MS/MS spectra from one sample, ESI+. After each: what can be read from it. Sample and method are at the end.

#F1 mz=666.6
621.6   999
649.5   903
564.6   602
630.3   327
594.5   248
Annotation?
Likely inorganic or metal-containing ion. (p = 0.65). RT = 94.9 min Collision energy 35.

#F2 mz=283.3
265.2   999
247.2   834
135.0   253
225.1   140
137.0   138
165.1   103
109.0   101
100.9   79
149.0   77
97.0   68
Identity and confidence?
Ion formula probably C18H35O2+. This scan alone may not settle the call. RT = 95.4 min Collision energy 35.

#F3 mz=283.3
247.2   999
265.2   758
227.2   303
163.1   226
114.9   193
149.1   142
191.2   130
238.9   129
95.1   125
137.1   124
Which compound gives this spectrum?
Ion formula probably C18H35O2+. This scan alone may not settle the call. RT = 95.4 min Collision energy 35.

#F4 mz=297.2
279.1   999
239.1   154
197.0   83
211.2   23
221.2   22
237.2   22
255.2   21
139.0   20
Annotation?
Ion formula probably C18H33O3+. This scan alone may not settle the call. RT = 95.5 min Collision energy 35.

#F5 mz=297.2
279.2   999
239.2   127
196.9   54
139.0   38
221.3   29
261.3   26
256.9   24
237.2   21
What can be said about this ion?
Ion formula probably C18H33O3+. (p = 0.78). RT = 95.5 min Collision energy 35.

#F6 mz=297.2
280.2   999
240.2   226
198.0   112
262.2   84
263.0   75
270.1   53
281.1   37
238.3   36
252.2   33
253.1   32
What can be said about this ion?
Ion formula probably C18H33O3+. This scan alone may not settle the call. RT = 95.7 min Collision energy 35.

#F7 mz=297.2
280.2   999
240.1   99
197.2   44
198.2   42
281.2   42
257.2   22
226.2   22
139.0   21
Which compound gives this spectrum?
Ion formula probably C18H33O3+. This scan alone may not settle the call. RT = 95.7 min Collision energy 35.

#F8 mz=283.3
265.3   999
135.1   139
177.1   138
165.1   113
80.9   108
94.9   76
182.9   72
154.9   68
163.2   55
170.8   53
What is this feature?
A weak lead: FA 18:1, C18H34O2, [M+H]+. (p = 0.61). RT = 95.7 min Collision energy 35.

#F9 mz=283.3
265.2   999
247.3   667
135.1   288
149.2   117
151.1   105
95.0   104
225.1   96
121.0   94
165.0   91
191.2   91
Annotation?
Ion formula probably C18H35O2+. This scan alone may not settle the call. RT = 95.8 min Collision energy 35.

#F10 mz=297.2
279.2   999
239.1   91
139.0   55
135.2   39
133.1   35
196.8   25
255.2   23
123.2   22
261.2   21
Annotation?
Ion formula probably C18H33O3+. This scan alone may not settle the call. RT = 95.9 min Collision energy 35.

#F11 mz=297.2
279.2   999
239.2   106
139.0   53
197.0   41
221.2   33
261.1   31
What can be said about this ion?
Ion formula probably C18H33O3+. This scan alone may not settle the call. RT = 95.9 min Collision energy 35.

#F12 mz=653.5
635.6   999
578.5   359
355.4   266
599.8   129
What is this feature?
Likely inorganic or metal-containing ion. (p = 0.65). RT = 96.0 min Collision energy 35.

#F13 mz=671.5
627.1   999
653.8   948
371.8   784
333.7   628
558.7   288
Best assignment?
Likely inorganic or metal-containing ion. (p = 0.65). RT = 96.2 min Collision energy 35.

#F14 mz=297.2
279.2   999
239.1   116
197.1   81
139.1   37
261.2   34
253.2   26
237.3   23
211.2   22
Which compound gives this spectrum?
Ion formula probably C18H33O3+. This scan alone may not settle the call. RT = 96.3 min Collision energy 35.

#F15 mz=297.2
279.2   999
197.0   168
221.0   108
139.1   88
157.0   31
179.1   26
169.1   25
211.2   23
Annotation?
Ion formula probably C18H33O3+. This scan alone may not settle the call. RT = 96.4 min Collision energy 35.

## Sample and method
MS platform: LTQ-FT (Thermo Fisher Scientific)
Sample metadata: blank injection
Title: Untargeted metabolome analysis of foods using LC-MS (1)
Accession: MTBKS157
